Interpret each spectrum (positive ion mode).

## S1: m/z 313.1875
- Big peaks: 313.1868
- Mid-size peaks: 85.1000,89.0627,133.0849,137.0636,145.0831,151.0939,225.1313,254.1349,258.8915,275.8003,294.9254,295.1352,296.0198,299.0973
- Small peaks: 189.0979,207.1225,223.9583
The ion is C13H29O8+. This scan alone may not settle the call. Observed at 112 s.

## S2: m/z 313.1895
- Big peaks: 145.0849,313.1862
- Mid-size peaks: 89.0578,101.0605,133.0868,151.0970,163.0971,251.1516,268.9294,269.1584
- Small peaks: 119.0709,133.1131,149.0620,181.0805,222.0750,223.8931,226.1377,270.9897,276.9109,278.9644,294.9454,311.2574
C13H29O8+; most likely C13H28O8 as [M+H]+. No structure assigned. This scan alone may not settle the call. Observed at 116 s.
Peaks: 313.1862 C13H29O8+ (precursor); 269.1584 C11H25O7+; 251.1516 C11H23O6+; 163.0971 C7H15O4+; 151.0970 C6H15O4+; 145.0849 C7H13O3+; 133.0868 C6H13O3+; 119.0709 C5H11O3+; 101.0605 C5H9O2+
Candidates for C13H28O8 [M+H]+, with the chance of each: OCCOCCOCCOCC(O)COCCOCCO (in silico), p=0.08; pentaerythritol ethoxylate (3/4 EO/OH), OCCOCC(COCCO)(COCCO)COCCO, p=0.05; other, p=0.87

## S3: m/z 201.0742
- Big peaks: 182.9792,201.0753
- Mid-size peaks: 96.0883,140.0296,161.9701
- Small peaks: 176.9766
Reads as inorganic or metal-containing ion. This scan alone may not settle the call. Observed at 102 s.

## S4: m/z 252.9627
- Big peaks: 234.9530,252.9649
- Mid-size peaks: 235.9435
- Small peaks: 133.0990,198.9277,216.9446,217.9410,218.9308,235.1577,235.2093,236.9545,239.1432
Reads as inorganic or metal-containing ion. Observed at 103 s.

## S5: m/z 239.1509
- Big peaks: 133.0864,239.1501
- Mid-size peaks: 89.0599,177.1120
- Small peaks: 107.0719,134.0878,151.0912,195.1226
Likely pentaethylene glycol, OCCOCCOCCOCCOCCO (C10H22O6, [M+H]+). Observed at 107 s.
Peaks: 239.1501 C10H23O6+ (precursor); 195.1226 C8H19O5+; 177.1120 C8H17O4+ (*CCOCCOCCOCCO); 133.0864 C6H13O3+ (*CCOCCOCCO); 107.0719 C4H11O3+ (*OCCOCCO); 89.0599 C4H9O2+ (*CCOCCO)
Candidates for C10H22O6 [M+H]+, with the chance of each: pentaethylene glycol, OCCOCCOCCOCCOCCO, p=0.88; other, p=0.12

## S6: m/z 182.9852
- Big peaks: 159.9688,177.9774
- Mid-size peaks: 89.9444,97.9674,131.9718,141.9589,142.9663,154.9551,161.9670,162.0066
Reads as inorganic or metal-containing ion. Observed at 104 s.

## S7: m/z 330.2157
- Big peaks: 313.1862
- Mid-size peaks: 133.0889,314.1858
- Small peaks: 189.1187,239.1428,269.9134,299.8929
Formula candidates: C17H29N3NaO2+ (score 0.18, explains 51%). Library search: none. Observed at 115 s.

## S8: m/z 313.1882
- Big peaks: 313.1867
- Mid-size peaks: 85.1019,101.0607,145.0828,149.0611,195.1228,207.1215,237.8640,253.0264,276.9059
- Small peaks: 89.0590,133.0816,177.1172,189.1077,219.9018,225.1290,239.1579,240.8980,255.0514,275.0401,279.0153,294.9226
The ion is C13H29O8+. This scan alone may not settle the call. Observed at 114 s.

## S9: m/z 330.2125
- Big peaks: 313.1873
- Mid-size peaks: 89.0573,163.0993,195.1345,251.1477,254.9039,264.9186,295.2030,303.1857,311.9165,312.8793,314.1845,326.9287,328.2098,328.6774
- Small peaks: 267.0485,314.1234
Ion formula probably C13H32NO8+. Another ion of the same compound would help confirm this. Much of the strong signal is not assigned to this ion. Observed at 112 s.

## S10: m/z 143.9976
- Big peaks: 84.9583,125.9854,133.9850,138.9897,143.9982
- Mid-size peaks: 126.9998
Reads as inorganic or metal-containing ion. This scan alone may not settle the call. Observed at 105 s.

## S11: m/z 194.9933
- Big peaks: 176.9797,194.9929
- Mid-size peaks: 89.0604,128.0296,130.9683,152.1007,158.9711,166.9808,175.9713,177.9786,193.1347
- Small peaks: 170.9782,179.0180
Reads as inorganic or metal-containing ion. This scan alone may not settle the call. Observed at 101 s.

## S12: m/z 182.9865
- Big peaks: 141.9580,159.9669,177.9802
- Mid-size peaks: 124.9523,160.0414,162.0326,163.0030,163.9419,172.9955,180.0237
Reads as inorganic or metal-containing ion. This scan alone may not settle the call. Observed at 102 s.

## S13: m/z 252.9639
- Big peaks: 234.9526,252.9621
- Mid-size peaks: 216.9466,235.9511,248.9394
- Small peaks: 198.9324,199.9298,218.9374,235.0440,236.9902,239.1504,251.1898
Reads as inorganic or metal-containing ion. Observed at 102 s.

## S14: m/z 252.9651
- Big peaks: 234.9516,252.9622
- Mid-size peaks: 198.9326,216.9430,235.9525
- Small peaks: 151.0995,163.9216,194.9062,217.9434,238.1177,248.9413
Reads as inorganic or metal-containing ion. Observed at 114 s.

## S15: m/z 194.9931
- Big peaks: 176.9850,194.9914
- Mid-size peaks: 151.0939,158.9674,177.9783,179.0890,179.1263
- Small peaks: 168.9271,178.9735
Reads as inorganic or metal-containing ion. This scan alone may not settle the call. Observed at 103 s.

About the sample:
Sample origin: Homo sapiens
Mass spectrometer: maXis
Run details: method: C18 reverse phase, ESI positive, maXis; clinical group: healthy; material: facial skin swab; extract: ethanol-water 1:1
Dataset: Shiseido skin samples
Accession: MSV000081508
